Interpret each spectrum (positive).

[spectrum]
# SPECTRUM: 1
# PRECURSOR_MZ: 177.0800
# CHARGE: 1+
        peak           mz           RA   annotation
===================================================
           1      177.077         1000 C8H9N4O+ precursor
           2       89.060          328
           3      134.071          205 C7H8N3+ loss of HNCO
           4      135.066          171 C6H7N4+ loss of C2H2O
           5      135.091          110
           6      136.050          101 C6H6N3O+ loss of C2H3N
           7      136.087           86
           8      149.082           84 C7H9N4+ loss of CO
           9      150.066           73 C7H8N3O+ loss of HCN
          10      135.055           69 C7H7N2O+ loss of CH2N2
          11      149.107           65
          12      150.103           54
          13      149.071           53
          14      109.076           52 C6H9N2+ loss of C2N2O
Assignment: Tentative composition C8H9N4O+. (p = 0.88). RT 703 s.

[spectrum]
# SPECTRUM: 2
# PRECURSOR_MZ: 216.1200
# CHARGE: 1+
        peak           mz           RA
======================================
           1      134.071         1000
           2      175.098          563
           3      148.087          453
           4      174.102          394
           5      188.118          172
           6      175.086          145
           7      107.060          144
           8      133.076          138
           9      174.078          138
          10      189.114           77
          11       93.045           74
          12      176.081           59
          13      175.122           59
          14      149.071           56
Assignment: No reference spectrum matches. Formula: undetermined. By mass alone: 148.087 C8H10N3+, 134.071 C7H8N3+, 133.076 C8H9N2+, 107.060 C6H7N2+, 93.045 C5H5N2+. RT 704 s.

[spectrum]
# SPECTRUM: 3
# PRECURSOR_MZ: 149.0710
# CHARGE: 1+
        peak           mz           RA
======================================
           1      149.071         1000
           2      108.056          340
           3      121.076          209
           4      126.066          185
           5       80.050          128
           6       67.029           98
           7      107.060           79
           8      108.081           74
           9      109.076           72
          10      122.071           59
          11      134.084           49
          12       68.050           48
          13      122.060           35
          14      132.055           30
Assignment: Tentative composition C8H9N2O+. RT 704 s.

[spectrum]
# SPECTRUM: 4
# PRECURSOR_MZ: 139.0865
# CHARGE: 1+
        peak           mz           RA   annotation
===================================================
           1      139.087         1000 C7H11N2O+ precursor
           2      116.972          134
           3       98.060          115 C5H8NO+ loss of C2H3N
           4       97.076          101 C5H9N2+ loss of C2H2O
           5      121.076           94 C7H9N2+ loss of H2O
           6       56.050           77 C3H6N+ loss of C4H5NO
           7       98.071           58
           8       84.044           46 C4H6NO+ loss of C3H5N
           9      110.071           45
          10       72.937           33
          11      111.055           32 C5H7N2O+ loss of C2H4
          12       69.045           29 C3H5N2+ loss of C4H6O
          13       70.065           28 C4H8N+ loss of C3H3NO
          14      113.964           27
Assignment: Composition C7H11N2O+; not identified further. (p = 0.91). RT 705 s.

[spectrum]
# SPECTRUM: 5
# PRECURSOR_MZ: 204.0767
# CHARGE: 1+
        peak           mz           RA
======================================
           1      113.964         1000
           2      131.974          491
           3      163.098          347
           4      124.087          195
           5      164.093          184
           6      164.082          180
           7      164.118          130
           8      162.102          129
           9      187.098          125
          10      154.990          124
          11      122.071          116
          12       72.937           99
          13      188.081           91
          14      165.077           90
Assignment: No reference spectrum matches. Formula: undetermined. By mass alone: 124.087 C6H10N3+, 122.071 C6H8N3+. RT 705 s.

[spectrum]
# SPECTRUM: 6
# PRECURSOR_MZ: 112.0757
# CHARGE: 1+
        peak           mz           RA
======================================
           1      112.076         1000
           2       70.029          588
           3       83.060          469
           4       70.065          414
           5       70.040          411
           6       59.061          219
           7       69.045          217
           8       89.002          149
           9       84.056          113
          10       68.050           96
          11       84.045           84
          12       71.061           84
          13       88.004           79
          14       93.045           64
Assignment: Ion C6H10NO+, likely [M+H]+ of C6H9NO; structure open. RT 706 s.

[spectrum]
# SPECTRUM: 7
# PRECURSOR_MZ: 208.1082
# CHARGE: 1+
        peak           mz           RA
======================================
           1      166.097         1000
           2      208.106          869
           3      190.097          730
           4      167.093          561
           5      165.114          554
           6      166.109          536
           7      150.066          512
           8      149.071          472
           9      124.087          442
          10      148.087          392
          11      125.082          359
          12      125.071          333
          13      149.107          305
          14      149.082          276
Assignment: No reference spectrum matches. Formula: undetermined. Precursor loses H2O to 190.097, C2H2O to 166.097, C2H4O2 to 148.087. By mass alone: 167.093 C7H11N4O+, 166.109 C7H12N5+, 166.097 C8H12N3O+, 149.107 C9H13N2+, 149.082 C7H9N4+, 148.087 C8H10N3+, 125.071 C6H9N2O+, 124.087 C6H10N3+. RT 706 s.

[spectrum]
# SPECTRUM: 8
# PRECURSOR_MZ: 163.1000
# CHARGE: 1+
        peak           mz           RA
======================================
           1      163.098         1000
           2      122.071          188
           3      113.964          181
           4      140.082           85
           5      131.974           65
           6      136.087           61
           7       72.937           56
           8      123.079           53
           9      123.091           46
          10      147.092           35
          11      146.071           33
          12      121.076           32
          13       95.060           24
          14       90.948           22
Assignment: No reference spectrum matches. Formula: undetermined. RT 706 s.

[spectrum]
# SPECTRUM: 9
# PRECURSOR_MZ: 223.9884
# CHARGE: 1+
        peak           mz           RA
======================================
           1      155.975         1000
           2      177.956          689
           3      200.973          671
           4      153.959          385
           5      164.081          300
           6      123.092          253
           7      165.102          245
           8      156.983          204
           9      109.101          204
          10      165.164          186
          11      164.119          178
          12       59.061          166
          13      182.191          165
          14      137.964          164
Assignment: Reads as inorganic or metal-containing ion. (p = 0.80). RT 707 s.

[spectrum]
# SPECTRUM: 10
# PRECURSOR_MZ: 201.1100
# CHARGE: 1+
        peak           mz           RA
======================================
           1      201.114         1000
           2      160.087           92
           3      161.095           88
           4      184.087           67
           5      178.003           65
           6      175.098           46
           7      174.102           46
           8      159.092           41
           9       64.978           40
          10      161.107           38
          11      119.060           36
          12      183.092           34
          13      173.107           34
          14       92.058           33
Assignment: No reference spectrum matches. Formula: undetermined. By mass alone: 119.060 C7H7N2+. RT 707 s.

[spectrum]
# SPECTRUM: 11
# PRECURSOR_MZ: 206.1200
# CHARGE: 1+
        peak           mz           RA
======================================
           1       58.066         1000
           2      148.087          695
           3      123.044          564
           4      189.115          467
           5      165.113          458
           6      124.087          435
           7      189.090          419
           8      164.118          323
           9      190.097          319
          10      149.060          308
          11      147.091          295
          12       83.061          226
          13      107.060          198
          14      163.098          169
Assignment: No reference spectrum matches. Formula: undetermined. By mass alone: 58.066 C3H8N+. RT 708 s.

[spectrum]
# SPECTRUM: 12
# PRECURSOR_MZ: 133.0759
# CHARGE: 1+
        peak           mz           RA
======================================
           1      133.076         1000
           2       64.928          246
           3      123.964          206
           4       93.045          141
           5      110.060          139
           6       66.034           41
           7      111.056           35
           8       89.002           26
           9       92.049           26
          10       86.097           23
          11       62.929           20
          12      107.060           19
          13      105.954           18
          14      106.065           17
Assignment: Tentative composition C8H9N2+. This ion alone may not settle the call. RT 709 s.

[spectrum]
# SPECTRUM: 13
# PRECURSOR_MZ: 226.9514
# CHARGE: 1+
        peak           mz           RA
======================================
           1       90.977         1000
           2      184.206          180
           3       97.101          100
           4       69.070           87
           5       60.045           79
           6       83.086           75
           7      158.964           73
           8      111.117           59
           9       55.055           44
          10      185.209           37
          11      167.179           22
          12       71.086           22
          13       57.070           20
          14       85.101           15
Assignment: Likely salt cluster ion: C3HO4F3Na3+. (p = 0.95). RT 709 s.

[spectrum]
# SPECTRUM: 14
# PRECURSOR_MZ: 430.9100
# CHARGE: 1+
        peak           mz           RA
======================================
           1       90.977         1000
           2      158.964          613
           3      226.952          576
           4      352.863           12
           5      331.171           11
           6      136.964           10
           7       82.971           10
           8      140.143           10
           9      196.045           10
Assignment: Reads as inorganic or metal-containing ion. (p = 0.80). RT 709 s.

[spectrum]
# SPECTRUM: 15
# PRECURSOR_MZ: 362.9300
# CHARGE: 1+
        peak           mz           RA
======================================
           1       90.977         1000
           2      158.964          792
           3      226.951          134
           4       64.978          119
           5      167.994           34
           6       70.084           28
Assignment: Likely salt cluster ion: C2H9O10SNa6+. (p = 0.97). RT 709 s.

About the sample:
MS platform: Q Exactive
Sample: run type: blank
Project: SEED - Saliva Dataset
Tags: saliva, human, SEED
